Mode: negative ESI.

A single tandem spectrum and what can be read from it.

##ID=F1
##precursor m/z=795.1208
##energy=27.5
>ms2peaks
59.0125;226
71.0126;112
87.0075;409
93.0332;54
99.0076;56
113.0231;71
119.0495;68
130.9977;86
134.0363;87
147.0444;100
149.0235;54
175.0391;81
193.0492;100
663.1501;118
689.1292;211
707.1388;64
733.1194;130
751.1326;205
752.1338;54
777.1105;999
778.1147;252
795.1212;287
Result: Neutral losses: H2O to 777.1105, CO2 to 751.1326. No confident formula. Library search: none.
